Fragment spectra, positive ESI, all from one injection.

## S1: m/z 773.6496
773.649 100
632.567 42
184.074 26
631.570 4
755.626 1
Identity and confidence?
Ion formula C44H90N2O6P+; adduct and structure open. RT 449 s.

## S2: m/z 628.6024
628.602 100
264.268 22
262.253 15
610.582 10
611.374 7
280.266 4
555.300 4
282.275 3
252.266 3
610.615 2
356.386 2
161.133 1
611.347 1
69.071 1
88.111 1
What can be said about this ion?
Ion formula C42H78NO2+; adduct and structure open. This scan alone may not settle the call. Estimated probability 0.97. RT 451 s.
Fragment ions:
- 628.602 C42H78NO2+ precursor
- 264.268 C18H34N+
- 262.253 C18H32N+
- 161.133 C12H17+

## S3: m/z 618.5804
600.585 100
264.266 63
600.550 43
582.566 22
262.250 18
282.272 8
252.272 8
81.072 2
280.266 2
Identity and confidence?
Ion formula probably C40H76NO3+. RT 458 s.

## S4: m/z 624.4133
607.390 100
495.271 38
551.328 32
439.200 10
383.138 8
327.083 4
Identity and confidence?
Ion formula probably C38H59NO4P+. Estimated probability 0.64. RT 458 s.
Structure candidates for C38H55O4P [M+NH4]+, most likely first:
- CC(C)(C)c1ccc(OP(=O)(Oc2ccc(C(C)(C)C)cc2C(C)(C)C)Oc2ccc(C(C)(C)C)cc2C(C)(C)C)cc1 (in silico) 0.15
- not listed 0.85
Fragment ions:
- 607.390 C38H56O4P+ (loss of NH3)
- 551.328 C34H48O4P+ (loss of C4H11N)
- 439.200 C26H32O4P+
- 383.138 C22H24O4P+

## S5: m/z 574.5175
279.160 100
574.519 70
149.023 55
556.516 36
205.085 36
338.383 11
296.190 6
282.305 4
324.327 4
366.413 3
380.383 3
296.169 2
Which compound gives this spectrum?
Ion formula C35H69NNaO3+; adduct and structure open. Another ion of the same compound would help confirm this. RT 469 s.

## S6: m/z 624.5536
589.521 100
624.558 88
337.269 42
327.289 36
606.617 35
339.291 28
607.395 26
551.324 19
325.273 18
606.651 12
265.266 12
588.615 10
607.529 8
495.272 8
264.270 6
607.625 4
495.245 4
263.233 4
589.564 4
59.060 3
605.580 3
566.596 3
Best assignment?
Ion formula C38H74NO5+; adduct and structure open. Likely class: Glycerolipids. This scan alone may not settle the call. Estimated probability 0.94. RT 470 s.
Fragment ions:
- 624.558 C38H74NO5+ precursor
- 607.529 C38H71O5+ (loss of NH3)
- 589.521 C38H69O4+ (loss of H2O + NH3)
- 327.289 C20H39O3+
- 325.273 C20H37O3+

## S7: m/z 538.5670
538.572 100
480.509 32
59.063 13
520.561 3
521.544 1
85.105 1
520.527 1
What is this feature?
Likely inorganic or metal-containing ion. Estimated probability 0.80. RT 472 s.

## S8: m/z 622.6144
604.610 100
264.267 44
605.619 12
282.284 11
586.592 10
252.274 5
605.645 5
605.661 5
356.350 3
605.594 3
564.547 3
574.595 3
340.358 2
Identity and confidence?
Ion formula C40H80NO3+; adduct and structure open. This scan alone may not settle the call. RT 474 s.

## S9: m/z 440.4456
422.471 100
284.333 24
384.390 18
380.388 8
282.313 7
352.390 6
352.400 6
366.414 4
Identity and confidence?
Ion formula probably C28H58NO2+. RT 476 s.

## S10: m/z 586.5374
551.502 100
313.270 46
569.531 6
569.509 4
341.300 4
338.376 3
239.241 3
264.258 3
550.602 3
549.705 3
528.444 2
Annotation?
Ion formula probably C35H72NO5+. RT 477 s.
Fragment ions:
- 551.502 C35H67O4+ (loss of H2O + NH3)

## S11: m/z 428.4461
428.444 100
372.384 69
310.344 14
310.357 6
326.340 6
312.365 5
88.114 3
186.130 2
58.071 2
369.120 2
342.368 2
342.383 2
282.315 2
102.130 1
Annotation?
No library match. Formula candidates: C27H58NO2+ (44% of fragment height). Top candidate: [M+H]+ of C27H57NO2. Assuming C27H58NO2+: main product ions: 372.384 C23H50NO2+, 326.340 C21H44NO+. Neutral losses: C4H8 to 372.384. RT 482 s.

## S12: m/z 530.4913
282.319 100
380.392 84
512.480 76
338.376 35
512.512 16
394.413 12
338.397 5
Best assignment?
Ion formula probably C35H64NO2+. Another ion of the same compound would help confirm this. RT 487 s.

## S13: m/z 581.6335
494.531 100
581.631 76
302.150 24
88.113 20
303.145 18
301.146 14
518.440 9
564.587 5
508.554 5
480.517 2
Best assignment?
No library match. Formula candidates: C38H81N2O+ (34% of fragment height). RT 487 s.

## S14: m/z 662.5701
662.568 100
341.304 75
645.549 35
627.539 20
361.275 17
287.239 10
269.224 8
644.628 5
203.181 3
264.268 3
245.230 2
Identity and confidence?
Likely formula C41H72O5 ([M+NH4]+, ion C41H76NO5+). This scan alone may not settle the call. Estimated probability 0.71. RT 488 s.
Fragment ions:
- 662.568 C41H76NO5+ precursor
- 361.275 C23H37O3+
- 341.304 C21H41O3+

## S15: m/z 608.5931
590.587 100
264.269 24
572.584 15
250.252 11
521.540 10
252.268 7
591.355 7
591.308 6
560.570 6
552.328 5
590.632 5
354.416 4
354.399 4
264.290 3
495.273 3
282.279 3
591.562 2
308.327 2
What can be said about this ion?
Likely formula C39H77NO3 ([M+H]+, ion C39H78NO3+). This scan alone may not settle the call. Estimated probability 0.78. RT 494 s.
Fragment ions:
- 590.587 C39H76NO2+ (loss of H2O)
- 264.269 C18H34N+
- 252.268 C17H34N+
- 250.252 C17H32N+

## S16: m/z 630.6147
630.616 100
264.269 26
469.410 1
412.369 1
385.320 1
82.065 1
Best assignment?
Ion formula probably C42H80NO2+. Estimated probability 0.78. RT 494 s.
Fragment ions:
- 630.616 C42H80NO2+ precursor
- 264.269 C18H34N+

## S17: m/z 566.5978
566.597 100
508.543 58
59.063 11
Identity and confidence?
Likely inorganic or metal-containing ion. Estimated probability 0.80. RT 499 s.

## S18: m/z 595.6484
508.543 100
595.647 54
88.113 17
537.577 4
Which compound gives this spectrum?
Likely inorganic or metal-containing ion. Estimated probability 0.80. RT 502 s.

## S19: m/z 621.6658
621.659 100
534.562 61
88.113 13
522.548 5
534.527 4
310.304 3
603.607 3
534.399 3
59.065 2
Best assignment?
Likely inorganic or metal-containing ion. Estimated probability 0.80. RT 513 s.

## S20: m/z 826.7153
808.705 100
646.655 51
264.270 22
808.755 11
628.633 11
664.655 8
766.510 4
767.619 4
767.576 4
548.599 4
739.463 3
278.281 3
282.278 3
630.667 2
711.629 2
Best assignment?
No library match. No formula scored well. Neutral losses: H2O to 808.705, C6H12O6 to 646.655. RT 518 s.

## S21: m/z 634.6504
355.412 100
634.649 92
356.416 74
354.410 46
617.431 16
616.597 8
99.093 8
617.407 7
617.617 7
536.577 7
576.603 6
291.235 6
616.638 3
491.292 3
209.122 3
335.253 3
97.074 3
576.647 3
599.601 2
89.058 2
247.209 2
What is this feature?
Ion formula probably C42H84NO2+. RT 528 s.

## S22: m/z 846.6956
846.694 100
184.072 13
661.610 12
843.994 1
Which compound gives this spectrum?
Likely formula C48H96NO8P ([M+H]+, ion C48H97NO8P+). Likely class: Glycerophospholipids. Estimated probability 0.82. RT 531 s.
Fragment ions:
- 846.694 C48H97NO8P+ precursor
- 661.610 C43H81O4+
- 184.072 C5H15NO4P+

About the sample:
Organism: Mus musculus
Run details: material: dorsal root ganglia; time: 16 weeks of age; strain: C57BL/6; treatment: high-fat diet
Title: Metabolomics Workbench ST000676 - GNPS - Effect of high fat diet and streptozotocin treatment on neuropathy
